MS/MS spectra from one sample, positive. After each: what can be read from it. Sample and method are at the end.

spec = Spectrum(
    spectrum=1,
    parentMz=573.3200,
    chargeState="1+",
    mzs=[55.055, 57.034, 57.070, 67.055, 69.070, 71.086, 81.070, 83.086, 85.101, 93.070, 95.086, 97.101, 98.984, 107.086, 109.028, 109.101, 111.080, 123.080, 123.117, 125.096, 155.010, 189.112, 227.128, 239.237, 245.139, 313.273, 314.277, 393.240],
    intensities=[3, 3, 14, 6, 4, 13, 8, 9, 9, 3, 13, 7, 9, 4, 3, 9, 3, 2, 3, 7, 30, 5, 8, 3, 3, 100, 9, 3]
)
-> Fragments with one fitting formula: 109.101 C8H13+, 97.101 C7H13+, 95.086 C7H11+, 85.101 C6H13+, 83.086 C6H11+, 81.070 C6H9+, 71.086 C5H11+, 67.055 C5H7+, 57.070 C4H9+. Formula candidates: C29H50O9P+ (score 0.15, explains 95%). tR 5.0 min.

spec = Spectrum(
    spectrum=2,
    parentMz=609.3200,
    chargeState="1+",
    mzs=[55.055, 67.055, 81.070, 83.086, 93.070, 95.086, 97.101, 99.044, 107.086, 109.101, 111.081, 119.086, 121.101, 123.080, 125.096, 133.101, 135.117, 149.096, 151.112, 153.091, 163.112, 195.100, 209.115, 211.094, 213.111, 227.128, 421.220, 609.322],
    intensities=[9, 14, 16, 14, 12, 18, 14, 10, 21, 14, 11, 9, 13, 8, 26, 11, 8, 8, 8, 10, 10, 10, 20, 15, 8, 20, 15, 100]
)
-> Fragments with one fitting formula: 163.112 C11H15O+, 135.117 C10H15+, 119.086 C9H11+, 109.101 C8H13+, 107.086 C8H11+, 97.101 C7H13+, 95.086 C7H11+, 93.070 C7H9+, 83.086 C6H11+, 81.070 C6H9+, 67.055 C5H7+, 55.055 C4H7+. tR 5.0 min.

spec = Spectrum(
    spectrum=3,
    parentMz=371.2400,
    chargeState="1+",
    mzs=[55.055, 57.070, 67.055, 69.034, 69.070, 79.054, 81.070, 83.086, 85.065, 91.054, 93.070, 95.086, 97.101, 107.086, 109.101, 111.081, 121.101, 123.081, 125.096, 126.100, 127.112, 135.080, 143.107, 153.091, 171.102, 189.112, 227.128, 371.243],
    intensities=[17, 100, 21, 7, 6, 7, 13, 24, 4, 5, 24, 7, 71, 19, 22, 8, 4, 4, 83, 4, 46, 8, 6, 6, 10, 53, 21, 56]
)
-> Tentative composition C20H35O6+. tR 5.0 min.
Peak formulas, by exact mass: 371.243 precursor; 227.128 C12H19O4+; 189.112 C9H17O4+; 171.102 C9H15O3+; 153.091 C9H13O2+; 143.107 C8H15O2+; 127.112 C8H15O+; 111.081 C7H11O+; 109.101 C8H13+; 107.086 C8H11+; 97.101 C7H13+; 95.086 C7H11+; 93.070 C7H9+; 91.054 C7H7+; 83.086 C6H11+; 81.070 C6H9+; 79.054 C6H7+; 69.070 C5H9+; 69.034 C4H5O+; 67.055 C5H7+; 57.070 C4H9+; 55.055 C4H7+

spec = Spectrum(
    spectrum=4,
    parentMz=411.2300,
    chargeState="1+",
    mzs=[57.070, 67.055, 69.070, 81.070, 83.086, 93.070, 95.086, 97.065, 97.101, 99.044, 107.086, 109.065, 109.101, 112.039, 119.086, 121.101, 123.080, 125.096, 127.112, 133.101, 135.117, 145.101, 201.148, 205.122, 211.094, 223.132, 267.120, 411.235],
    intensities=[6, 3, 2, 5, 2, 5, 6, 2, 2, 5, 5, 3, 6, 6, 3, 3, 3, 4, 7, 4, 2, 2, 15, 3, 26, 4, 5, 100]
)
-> Fragments with one fitting formula: 145.101 C11H13+, 135.117 C10H15+, 119.086 C9H11+, 112.039 C5H6NO2+, 109.101 C8H13+, 109.065 C7H9O+, 107.086 C8H11+, 97.101 C7H13+, 97.065 C6H9O+, 95.086 C7H11+, 93.070 C7H9+, 83.086 C6H11+, 81.070 C6H9+, 69.070 C5H9+, 67.055 C5H7+, 57.070 C4H9+. tR 5.0 min.

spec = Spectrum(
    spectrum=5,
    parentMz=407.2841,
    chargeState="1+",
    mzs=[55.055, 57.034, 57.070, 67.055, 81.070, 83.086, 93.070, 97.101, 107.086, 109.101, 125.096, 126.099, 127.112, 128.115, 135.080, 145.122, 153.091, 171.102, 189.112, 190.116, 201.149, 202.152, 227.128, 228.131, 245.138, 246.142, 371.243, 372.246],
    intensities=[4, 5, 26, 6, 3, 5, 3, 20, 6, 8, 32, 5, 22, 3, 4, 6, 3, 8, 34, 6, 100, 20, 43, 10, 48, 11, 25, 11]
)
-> Tentative composition C20H40NO7+. tR 5.0 min.

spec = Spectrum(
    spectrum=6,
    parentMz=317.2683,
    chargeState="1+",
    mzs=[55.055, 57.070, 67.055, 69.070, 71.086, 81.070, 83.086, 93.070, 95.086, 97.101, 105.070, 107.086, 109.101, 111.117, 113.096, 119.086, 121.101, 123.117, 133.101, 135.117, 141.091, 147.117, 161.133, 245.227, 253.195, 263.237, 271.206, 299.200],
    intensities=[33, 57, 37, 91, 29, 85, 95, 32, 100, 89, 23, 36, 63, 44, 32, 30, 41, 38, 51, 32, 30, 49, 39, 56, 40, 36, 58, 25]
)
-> Likely 9,10-Dihydroxystearic acid, CCCCCCCCC(O)C(O)CCCCCCCC(=O)O or a close isomer (C18H36O4, [M+H]+). Likely class: Fatty Acyls. tR 5.0 min.
Peak formulas, by exact mass: 263.237 C18H31O+; 245.227 C18H29+; 161.133 C12H17+; 147.117 C11H15+; 141.091 C8H13O2+; 135.117 C10H15+; 123.117 C9H15+; 119.086 C9H11+; 113.096 C7H13O+; 111.117 C8H15+; 109.101 C8H13+; 107.086 C8H11+; 105.070 C8H9+; 97.101 C7H13+; 95.086 C7H11+; 93.070 C7H9+; 83.086 C6H11+; 81.070 C6H9+; 71.086 C5H11+; 69.070 C5H9+; 67.055 C5H7+; 57.070 C4H9+; 55.055 C4H7+

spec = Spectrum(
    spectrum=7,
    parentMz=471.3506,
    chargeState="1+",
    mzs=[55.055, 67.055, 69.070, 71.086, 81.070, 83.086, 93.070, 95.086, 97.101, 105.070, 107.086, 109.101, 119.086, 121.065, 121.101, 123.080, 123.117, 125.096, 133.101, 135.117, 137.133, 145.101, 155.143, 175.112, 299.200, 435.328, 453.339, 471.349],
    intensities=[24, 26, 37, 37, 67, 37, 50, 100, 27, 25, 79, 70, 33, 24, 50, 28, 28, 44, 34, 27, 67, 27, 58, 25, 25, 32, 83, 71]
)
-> Formula candidates: C27H51O4S+ (score 0.75, explains 100%). Under C27H51O4S+: fragment formulas: 453.339 C27H49O3S+, 435.328 C27H47O2S+, 175.112 C12H15O+, 155.143 C10H19O+, 145.101 C11H13+, 137.133 C10H17+, 135.117 C10H15+, 123.117 C9H15+, 121.065 C8H9O+, 119.086 C9H11+, 109.101 C8H13+, 107.086 C8H11+, 105.070 C8H9+, 97.101 C7H13+, 95.086 C7H11+, 93.070 C7H9+, 83.086 C6H11+, 81.070 C6H9+, 71.086 C5H11+, 69.070 C5H9+, 67.055 C5H7+, 55.055 C4H7+. tR 5.0 min.

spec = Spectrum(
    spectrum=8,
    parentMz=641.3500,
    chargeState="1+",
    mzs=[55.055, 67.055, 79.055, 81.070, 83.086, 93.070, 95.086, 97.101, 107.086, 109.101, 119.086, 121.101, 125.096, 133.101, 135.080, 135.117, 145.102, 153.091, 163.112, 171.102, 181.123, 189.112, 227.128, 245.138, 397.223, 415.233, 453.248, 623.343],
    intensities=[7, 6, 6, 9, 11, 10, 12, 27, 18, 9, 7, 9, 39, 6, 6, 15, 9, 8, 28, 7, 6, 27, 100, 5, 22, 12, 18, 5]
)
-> Tentative composition C31H54NaO12+. Another ion of the same compound would help confirm this. tR 5.0 min.
Peak formulas, by exact mass: 623.343 C31H52NaO11+; 415.233 C21H35O8+; 397.223 C21H33O7+; 245.138 C12H21O5+; 227.128 C12H19O4+; 189.112 C9H17O4+; 181.123 C11H17O2+; 171.102 C9H15O3+; 163.112 C11H15O+; 153.091 C9H13O2+; 145.102 C11H13+; 135.117 C10H15+; 119.086 C9H11+; 109.101 C8H13+; 107.086 C8H11+; 97.101 C7H13+; 95.086 C7H11+; 93.070 C7H9+; 83.086 C6H11+; 81.070 C6H9+; 79.055 C6H7+; 67.055 C5H7+; 55.055 C4H7+

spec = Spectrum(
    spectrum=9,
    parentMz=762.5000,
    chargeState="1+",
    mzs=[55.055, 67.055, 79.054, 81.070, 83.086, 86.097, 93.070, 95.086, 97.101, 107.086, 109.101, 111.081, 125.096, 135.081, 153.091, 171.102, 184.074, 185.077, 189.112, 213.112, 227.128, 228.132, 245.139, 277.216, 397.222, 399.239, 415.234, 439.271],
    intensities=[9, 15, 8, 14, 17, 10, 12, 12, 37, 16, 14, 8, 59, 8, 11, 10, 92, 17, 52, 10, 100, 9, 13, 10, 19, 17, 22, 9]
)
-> Fragments with one fitting formula: 111.081 C7H11O+, 109.101 C8H13+, 107.086 C8H11+, 97.101 C7H13+, 95.086 C7H11+, 93.070 C7H9+, 86.097 C5H12N+, 83.086 C6H11+, 81.070 C6H9+, 79.054 C6H7+, 67.055 C5H7+, 55.055 C4H7+. tR 5.0 min.

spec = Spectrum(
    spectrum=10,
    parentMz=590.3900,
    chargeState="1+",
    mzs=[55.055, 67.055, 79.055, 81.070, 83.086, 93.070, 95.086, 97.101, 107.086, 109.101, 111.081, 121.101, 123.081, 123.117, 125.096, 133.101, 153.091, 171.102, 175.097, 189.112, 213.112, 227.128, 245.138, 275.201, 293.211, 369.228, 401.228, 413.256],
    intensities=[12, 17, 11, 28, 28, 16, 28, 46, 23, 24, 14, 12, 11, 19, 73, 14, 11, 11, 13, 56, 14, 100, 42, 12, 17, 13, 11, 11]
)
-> Formula candidates: C30H56NO10+ (score 0.74, explains 100%). Under C30H56NO10+: fragments: 413.256 C22H37O7+, 369.228 C20H33O6+, 293.211 C18H29O3+, 275.201 C18H27O2+, 245.138 C12H21O5+, 227.128 C12H19O4+, 213.112 C11H17O4+, 189.112 C9H17O4+, 175.097 C8H15O4+, 171.102 C9H15O3+, 153.091 C9H13O2+, 123.117 C9H15+, 111.081 C7H11O+, 109.101 C8H13+, 107.086 C8H11+, 97.101 C7H13+, 95.086 C7H11+, 93.070 C7H9+, 83.086 C6H11+, 81.070 C6H9+, 79.055 C6H7+, 67.055 C5H7+, 55.055 C4H7+. tR 5.0 min.

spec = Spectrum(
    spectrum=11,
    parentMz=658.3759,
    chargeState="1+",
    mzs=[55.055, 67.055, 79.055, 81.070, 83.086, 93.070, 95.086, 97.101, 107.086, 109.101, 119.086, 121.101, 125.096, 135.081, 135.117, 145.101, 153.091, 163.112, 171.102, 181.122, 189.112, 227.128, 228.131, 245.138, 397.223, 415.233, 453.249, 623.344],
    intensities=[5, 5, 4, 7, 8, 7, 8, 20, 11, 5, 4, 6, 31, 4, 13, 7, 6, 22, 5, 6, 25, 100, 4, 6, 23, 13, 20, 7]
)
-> Fragments with one fitting formula: 171.102 C9H15O3+, 163.112 C11H15O+, 145.101 C11H13+, 135.117 C10H15+, 109.101 C8H13+, 107.086 C8H11+, 97.101 C7H13+, 95.086 C7H11+, 93.070 C7H9+, 83.086 C6H11+, 81.070 C6H9+, 55.055 C4H7+. Formula candidates: C33H56NO12+ (score 0.12, explains 100%). tR 5.0 min.

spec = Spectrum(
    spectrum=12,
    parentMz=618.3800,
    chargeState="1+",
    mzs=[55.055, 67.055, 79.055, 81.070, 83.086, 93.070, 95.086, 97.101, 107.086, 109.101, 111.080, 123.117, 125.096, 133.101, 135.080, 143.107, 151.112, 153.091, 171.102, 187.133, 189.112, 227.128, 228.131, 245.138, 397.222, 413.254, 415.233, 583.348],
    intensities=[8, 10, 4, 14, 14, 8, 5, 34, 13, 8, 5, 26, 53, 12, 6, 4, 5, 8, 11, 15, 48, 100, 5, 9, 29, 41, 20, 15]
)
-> Tentative composition C31H56NO11+. tR 5.0 min.
Peak formulas, by exact mass: 583.348 C31H51O10+; 415.233 C21H35O8+; 413.254 C22H37O7+; 397.222 C21H33O7+; 245.138 C12H21O5+; 227.128 C12H19O4+; 189.112 C9H17O4+; 187.133 C10H19O3+; 171.102 C9H15O3+; 153.091 C9H13O2+; 151.112 C10H15O+; 123.117 C9H15+; 111.080 C7H11O+; 109.101 C8H13+; 107.086 C8H11+; 97.101 C7H13+; 95.086 C7H11+; 93.070 C7H9+; 83.086 C6H11+; 81.070 C6H9+; 79.055 C6H7+; 67.055 C5H7+; 55.055 C4H7+

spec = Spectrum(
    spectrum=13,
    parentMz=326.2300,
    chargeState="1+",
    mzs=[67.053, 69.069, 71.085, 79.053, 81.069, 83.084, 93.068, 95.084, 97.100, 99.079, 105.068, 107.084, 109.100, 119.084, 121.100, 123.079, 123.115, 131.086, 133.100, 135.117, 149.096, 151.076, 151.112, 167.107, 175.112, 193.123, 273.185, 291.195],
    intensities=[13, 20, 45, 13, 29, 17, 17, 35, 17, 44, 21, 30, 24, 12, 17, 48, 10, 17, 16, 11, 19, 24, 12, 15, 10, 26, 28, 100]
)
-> Fragments with one fitting formula: 67.053 C5H7+. tR 5.0 min.

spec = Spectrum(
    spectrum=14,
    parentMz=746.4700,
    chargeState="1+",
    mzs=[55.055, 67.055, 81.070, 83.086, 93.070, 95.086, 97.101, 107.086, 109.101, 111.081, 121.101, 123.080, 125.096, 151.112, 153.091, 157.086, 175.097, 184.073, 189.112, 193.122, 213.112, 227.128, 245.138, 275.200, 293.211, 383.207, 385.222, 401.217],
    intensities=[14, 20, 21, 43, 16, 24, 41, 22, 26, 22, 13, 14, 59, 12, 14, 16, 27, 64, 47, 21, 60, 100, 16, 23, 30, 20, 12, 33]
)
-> Fragments with one fitting formula: 157.086 C8H13O3+, 111.081 C7H11O+, 109.101 C8H13+, 107.086 C8H11+, 97.101 C7H13+, 95.086 C7H11+, 93.070 C7H9+, 83.086 C6H11+, 81.070 C6H9+, 67.055 C5H7+, 55.055 C4H7+. tR 5.1 min.

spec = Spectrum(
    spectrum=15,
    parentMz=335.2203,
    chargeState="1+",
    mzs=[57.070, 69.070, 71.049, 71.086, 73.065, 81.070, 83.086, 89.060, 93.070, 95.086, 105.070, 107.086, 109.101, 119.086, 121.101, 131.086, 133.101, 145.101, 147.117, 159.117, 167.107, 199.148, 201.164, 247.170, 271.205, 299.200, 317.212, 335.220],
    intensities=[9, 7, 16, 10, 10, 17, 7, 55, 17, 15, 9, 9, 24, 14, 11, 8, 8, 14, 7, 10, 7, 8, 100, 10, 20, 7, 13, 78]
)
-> Mass differences fit CH2O2 + H2O to 271.205. Formula candidates: C20H31O4+ (score 0.90, explains 100%). Under C20H31O4+: fragments: 317.212 C20H29O3+, 299.200 C20H27O2+, 271.205 C19H27O+, 247.170 C16H23O2+, 201.164 C15H21+, 199.148 C15H19+, 167.107 C10H15O2+, 159.117 C12H15+, 147.117 C11H15+, 145.101 C11H13+, 131.086 C10H11+, 119.086 C9H11+, 109.101 C8H13+, 107.086 C8H11+, 105.070 C8H9+, 95.086 C7H11+, 93.070 C7H9+, 83.086 C6H11+, 81.070 C6H9+, 73.065 C4H9O+, 71.086 C5H11+, 71.049 C4H7O+, 69.070 C5H9+, 57.070 C4H9+. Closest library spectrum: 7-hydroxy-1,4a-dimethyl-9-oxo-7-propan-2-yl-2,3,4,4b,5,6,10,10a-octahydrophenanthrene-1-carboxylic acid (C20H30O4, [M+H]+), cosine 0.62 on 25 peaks; too weak to name it. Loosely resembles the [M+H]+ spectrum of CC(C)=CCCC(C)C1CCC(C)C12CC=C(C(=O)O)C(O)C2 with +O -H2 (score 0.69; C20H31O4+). tR 5.1 min.

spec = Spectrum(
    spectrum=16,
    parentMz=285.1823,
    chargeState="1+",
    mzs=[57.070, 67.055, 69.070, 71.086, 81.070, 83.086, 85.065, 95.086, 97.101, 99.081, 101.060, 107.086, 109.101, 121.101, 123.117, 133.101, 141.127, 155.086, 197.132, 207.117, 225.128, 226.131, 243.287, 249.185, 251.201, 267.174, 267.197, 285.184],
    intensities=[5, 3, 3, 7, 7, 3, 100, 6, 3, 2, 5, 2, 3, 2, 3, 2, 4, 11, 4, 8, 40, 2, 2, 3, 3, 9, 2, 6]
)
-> Tentative composition C19H25O2+. tR 5.1 min.
Peak formulas, by exact mass: 285.184 precursor; 267.174 C19H23O+; 225.128 C16H17O+; 207.117 C16H15+; 197.132 C15H17+; 155.086 C12H11+; 101.060 C5H9O2+; 95.086 C7H11+; 85.065 C5H9O+; 81.070 C6H9+; 71.086 C5H11+; 57.070 C4H9+

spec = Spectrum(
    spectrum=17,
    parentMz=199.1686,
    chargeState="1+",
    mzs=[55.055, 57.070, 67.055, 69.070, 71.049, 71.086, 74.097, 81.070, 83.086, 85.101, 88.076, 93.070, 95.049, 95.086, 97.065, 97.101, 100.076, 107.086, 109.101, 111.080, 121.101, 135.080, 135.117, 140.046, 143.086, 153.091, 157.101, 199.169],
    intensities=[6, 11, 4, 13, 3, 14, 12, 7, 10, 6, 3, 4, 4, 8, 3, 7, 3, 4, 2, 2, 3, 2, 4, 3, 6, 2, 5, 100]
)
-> Ion C12H23O2+, likely [M+H]+ of C12H22O2; structure open. tR 5.1 min.
Peak formulas, by exact mass: 199.169 precursor; 135.117 C10H15+; 111.080 C7H11O+; 109.101 C8H13+; 107.086 C8H11+; 97.101 C7H13+; 97.065 C6H9O+; 95.086 C7H11+; 95.049 C6H7O+; 93.070 C7H9+; 85.101 C6H13+; 83.086 C6H11+; 81.070 C6H9+; 71.086 C5H11+; 71.049 C4H7O+; 69.070 C5H9+; 67.055 C5H7+; 57.070 C4H9+; 55.055 C4H7+

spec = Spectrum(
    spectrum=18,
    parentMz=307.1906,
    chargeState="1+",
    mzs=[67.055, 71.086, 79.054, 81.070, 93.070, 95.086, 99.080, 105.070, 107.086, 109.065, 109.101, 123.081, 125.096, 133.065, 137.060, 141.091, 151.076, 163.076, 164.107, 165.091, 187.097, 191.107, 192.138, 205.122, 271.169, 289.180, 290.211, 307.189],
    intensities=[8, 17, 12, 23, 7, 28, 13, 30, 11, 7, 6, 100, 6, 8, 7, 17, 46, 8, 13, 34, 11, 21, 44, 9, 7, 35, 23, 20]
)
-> Ion formula C18H27O4+; adduct and structure open. A better scan would help confirm this. tR 5.1 min.
Peak formulas, by exact mass: 307.189 precursor; 289.180 C18H25O3+; 271.169 C18H23O2+; 205.122 C13H17O2+; 191.107 C12H15O2+; 187.097 C9H15O4+; 165.091 C10H13O2+; 163.076 C10H11O2+; 151.076 C9H11O2+; 141.091 C8H13O2+; 137.060 C8H9O2+; 133.065 C9H9O+; 109.101 C8H13+; 109.065 C7H9O+; 107.086 C8H11+; 105.070 C8H9+; 99.080 C6H11O+; 95.086 C7H11+; 93.070 C7H9+; 81.070 C6H9+; 79.054 C6H7+; 71.086 C5H11+; 67.055 C5H7+

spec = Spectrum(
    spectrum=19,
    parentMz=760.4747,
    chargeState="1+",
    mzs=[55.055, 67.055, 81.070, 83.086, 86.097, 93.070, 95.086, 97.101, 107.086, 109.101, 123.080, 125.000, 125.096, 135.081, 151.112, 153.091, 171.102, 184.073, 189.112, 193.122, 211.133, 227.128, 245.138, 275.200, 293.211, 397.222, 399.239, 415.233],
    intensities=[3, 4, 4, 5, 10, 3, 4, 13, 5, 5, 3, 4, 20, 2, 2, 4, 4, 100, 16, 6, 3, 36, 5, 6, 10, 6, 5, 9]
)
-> Fragments with one fitting formula: 97.101 C7H13+, 86.097 C5H12N+, 83.086 C6H11+. tR 5.1 min.

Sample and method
Organism or sample type: Homo sapiens
Acquired on: Q Exactive
Preparation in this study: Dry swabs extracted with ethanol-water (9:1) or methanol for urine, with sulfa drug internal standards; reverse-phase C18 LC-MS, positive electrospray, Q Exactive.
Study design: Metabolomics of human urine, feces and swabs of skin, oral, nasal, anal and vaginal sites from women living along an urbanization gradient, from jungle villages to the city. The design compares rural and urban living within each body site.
Material: oral cavity
Method: C18 positive ESI, Q Exactive
Extract: ethanol-water (9:1)
Clinical group: healthy
Title: Amerindians UrbanizationGradient
